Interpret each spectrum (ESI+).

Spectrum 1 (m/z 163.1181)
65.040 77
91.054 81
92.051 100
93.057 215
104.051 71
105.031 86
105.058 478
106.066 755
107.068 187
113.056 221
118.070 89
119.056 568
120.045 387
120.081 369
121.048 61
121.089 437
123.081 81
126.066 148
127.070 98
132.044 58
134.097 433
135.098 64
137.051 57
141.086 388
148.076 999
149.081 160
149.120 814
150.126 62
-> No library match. No confident formula. RT 5.2 min.

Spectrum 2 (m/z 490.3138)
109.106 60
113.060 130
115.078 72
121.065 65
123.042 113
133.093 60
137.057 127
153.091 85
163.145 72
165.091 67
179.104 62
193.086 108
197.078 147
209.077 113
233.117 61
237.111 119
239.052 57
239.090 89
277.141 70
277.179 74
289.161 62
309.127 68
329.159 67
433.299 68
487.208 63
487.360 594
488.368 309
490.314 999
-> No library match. No confident formula. Low-mass fragments fit 121.065 C8H9O+. RT 5.5 min.

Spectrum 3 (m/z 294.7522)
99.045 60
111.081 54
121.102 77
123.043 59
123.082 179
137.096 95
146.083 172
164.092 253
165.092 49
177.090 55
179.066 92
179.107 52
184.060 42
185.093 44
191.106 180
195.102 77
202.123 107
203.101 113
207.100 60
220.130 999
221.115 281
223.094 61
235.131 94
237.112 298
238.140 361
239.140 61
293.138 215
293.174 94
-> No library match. No confident formula. RT 5.6 min.

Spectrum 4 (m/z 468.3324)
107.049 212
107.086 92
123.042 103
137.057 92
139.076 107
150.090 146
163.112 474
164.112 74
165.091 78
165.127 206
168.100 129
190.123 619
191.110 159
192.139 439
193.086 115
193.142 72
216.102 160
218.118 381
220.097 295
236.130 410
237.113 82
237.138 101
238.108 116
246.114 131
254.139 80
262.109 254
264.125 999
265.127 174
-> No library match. No confident formula. Low-mass fragments fit 163.112 C11H15O+, 107.086 C8H11+. RT 6.0 min.

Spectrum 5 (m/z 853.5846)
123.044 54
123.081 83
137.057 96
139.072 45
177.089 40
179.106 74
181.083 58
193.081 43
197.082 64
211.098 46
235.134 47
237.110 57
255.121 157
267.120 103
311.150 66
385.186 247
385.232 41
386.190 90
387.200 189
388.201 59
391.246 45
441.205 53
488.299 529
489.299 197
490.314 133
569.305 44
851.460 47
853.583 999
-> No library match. No confident formula. RT 6.0 min.

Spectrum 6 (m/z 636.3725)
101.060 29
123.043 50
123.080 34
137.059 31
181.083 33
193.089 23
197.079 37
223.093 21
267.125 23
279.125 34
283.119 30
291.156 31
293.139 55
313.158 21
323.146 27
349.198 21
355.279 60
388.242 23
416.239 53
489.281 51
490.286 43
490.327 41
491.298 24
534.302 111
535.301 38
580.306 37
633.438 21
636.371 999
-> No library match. Tentative formulas, best first: C32H55NNaO10+, score 0.11. Neutral losses: C4H8 to 580.306. Low-mass fragments fit 101.060 C5H9O2+. RT 5.8 min.

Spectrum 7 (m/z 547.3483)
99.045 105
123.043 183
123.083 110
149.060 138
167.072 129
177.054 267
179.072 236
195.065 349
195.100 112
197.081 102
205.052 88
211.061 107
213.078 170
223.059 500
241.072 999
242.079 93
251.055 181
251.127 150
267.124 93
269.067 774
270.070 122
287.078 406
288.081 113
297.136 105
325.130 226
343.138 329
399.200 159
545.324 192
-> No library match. No confident formula. Low-mass fragments fit 99.045 C5H7O2+. RT 5.4 min.

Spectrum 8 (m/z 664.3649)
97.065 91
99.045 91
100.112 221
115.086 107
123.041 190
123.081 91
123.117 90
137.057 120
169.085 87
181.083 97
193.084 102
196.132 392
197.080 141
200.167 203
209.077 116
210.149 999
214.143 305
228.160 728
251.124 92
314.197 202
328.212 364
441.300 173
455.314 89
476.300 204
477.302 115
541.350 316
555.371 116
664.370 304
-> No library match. No confident formula. Low-mass fragments fit 123.117 C9H15+, 115.086 C5H11N2O+, 100.112 C6H14N+, 99.045 C5H7O2+. RT 5.9 min.

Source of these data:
MS platform: impact HD
Run type: blank
Dataset: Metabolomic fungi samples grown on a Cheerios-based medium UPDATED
Keywords: Metabolomic, fungi, Microbes, Cheerios
